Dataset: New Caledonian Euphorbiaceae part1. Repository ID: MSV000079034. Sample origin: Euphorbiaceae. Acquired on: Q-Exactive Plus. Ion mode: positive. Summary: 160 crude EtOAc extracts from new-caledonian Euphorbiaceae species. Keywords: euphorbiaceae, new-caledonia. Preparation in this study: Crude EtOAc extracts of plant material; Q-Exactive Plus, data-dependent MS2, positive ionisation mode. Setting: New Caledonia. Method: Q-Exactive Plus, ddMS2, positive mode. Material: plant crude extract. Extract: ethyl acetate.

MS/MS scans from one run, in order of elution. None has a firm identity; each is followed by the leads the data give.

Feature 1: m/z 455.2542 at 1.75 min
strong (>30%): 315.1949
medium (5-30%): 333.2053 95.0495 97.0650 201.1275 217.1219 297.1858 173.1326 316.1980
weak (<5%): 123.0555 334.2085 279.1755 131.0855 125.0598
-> Fragments with one fitting formula: 173.1326 C13H17+, 97.0650 C6H9O+, 95.0495 C6H7O+.

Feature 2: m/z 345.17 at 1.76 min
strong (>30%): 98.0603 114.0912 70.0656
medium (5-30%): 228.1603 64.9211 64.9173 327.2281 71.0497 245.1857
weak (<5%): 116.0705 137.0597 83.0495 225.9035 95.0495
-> Fragments with one fitting formula: 98.0603 C5H8NO+, 71.0497 C4H7O+, 70.0656 C4H8N+.

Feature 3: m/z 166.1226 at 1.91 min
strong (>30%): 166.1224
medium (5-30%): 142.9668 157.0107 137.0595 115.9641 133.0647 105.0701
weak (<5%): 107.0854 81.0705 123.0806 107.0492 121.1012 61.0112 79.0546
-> Fragments with one fitting formula: 107.0854 C8H11+, 105.0701 C8H9+, 81.0705 C6H9+.

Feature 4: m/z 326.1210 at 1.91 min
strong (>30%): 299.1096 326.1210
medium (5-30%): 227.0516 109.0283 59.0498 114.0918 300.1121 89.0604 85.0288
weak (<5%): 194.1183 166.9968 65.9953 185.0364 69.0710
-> Fragments with one fitting formula: 114.0918 C6H12NO+, 109.0283 C6H5O2+, 59.0498 C3H7O+.

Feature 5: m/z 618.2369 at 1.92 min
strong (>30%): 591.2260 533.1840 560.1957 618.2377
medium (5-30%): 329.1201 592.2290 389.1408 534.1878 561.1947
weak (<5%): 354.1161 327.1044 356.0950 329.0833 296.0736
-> Unknown.

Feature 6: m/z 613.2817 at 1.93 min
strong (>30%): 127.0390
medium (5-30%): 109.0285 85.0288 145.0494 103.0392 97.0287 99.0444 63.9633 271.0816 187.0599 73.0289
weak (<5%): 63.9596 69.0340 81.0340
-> Fragments with one fitting formula: 127.0390 C6H7O3+, 109.0285 C6H5O2+, 85.0288 C4H5O2+.

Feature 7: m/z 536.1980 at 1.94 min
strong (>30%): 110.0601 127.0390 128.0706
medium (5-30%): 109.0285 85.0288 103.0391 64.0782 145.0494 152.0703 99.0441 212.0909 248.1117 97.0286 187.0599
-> Fragments with one fitting formula: 128.0706 C6H10NO2+, 127.0390 C6H7O3+, 110.0601 C6H8NO+.

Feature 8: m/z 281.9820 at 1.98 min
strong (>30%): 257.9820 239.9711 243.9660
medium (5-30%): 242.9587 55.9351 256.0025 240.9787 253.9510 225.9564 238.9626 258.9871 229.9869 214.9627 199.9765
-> Reads as inorganic or metal-containing ion.

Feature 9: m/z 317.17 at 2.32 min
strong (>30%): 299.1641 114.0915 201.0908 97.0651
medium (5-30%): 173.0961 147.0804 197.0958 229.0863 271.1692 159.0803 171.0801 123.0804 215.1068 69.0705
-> Fragments with one fitting formula: 123.0804 C8H11O+, 114.0915 C6H12NO+, 97.0651 C6H9O+.

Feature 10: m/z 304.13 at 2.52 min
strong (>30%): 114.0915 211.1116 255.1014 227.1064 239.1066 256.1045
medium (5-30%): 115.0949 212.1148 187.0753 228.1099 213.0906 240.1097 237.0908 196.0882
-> Fragments with one fitting formula: 114.0915 C6H12NO+.

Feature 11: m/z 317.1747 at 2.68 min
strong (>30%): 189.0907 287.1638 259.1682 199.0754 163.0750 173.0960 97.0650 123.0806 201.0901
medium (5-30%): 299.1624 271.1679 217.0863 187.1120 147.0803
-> Fragments with one fitting formula: 123.0806 C8H11O+, 97.0650 C6H9O+.

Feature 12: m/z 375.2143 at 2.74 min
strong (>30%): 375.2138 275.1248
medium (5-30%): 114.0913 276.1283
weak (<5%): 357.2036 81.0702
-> Fragments with one fitting formula: 114.0913 C6H12NO+.

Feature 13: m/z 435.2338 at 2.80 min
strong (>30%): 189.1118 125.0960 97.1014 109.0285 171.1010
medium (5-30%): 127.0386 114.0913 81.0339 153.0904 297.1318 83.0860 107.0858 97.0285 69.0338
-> Fragments with one fitting formula: 114.0913 C6H12NO+, 109.0285 C6H5O2+, 97.1014 C7H13+.

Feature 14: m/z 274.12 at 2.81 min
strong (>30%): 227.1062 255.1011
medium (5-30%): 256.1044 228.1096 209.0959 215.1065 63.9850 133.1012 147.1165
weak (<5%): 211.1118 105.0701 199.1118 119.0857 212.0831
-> Fragments with one fitting formula: 147.1165 C11H15+.

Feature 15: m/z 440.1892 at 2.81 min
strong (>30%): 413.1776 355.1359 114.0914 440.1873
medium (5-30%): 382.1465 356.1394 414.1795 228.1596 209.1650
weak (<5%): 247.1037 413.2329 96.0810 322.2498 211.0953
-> Fragments with one fitting formula: 114.0914 C6H12NO+.

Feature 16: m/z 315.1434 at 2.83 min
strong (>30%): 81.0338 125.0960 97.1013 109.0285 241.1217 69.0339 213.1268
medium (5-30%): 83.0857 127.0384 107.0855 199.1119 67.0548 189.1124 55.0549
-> Fragments with one fitting formula: 125.0960 C8H13O+, 97.1013 C7H13+, 81.0338 C5H5O+.

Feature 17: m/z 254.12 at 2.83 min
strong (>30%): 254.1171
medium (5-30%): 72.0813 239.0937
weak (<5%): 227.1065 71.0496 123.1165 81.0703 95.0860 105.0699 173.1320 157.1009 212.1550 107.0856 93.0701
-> Fragments with one fitting formula: 123.1165 C9H15+, 72.0813 C4H10N+, 71.0496 C4H7O+.

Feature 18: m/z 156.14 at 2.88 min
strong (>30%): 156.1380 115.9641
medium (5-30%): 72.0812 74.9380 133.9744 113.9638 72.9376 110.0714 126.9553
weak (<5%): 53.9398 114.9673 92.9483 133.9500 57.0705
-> Fragments with one fitting formula: 72.0812 C4H10N+, 57.0705 C4H9+.

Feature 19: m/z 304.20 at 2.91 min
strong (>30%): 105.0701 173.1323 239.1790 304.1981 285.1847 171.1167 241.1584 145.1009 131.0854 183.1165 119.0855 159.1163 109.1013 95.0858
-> Fragments with one fitting formula: 173.1323 C13H17+, 171.1167 C13H15+, 105.0701 C8H9+.

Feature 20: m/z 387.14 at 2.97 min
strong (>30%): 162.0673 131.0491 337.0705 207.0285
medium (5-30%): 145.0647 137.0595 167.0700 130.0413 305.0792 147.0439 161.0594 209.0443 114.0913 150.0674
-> Fragments with one fitting formula: 114.0913 C6H12NO+.

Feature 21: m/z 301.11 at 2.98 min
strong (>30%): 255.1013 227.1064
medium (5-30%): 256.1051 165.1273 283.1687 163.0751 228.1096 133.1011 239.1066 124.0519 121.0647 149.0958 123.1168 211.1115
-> Fragments with one fitting formula: 123.1168 C9H15+, 121.0647 C8H9O+.

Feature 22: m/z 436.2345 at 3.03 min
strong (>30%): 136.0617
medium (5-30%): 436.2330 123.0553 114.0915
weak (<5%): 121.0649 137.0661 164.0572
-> Fragments with one fitting formula: 123.0553 C6H7N2O+, 114.0915 C6H12NO+.

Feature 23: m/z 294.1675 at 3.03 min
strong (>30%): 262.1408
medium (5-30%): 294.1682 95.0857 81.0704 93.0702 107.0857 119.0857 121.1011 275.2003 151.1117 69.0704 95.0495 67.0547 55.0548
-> Fragments with one fitting formula: 95.0857 C7H11+, 93.0702 C7H9+, 81.0704 C6H9+.

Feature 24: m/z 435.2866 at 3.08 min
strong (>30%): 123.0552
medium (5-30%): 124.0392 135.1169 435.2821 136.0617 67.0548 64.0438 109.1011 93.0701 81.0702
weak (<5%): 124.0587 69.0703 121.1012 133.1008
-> Fragments with one fitting formula: 136.0617 C5H6N5+, 123.0552 C6H7N2O+, 67.0548 C5H7+.

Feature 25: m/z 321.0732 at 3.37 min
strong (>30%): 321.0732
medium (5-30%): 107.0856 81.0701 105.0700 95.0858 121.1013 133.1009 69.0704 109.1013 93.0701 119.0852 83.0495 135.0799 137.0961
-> Fragments with one fitting formula: 107.0856 C8H11+, 105.0700 C8H9+, 81.0701 C6H9+.

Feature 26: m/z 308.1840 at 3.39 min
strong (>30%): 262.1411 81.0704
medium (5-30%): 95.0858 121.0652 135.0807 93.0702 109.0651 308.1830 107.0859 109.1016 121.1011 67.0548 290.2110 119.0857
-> Fragments with one fitting formula: 135.0807 C9H11O+, 95.0858 C7H11+, 81.0704 C6H9+.

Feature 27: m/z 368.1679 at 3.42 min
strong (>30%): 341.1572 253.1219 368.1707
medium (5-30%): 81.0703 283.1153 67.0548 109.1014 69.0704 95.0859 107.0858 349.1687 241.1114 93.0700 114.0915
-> Fragments with one fitting formula: 109.1014 C8H13+, 81.0703 C6H9+, 67.0548 C5H7+.

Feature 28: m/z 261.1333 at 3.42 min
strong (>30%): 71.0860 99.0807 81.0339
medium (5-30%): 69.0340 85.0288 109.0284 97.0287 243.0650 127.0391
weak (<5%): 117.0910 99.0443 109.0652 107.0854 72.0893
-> Fragments with one fitting formula: 99.0807 C6H11O+, 81.0339 C5H5O+, 71.0860 C5H11+.

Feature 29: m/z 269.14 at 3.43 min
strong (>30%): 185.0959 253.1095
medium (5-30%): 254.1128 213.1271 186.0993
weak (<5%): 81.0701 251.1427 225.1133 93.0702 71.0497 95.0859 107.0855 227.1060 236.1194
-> Not annotated.
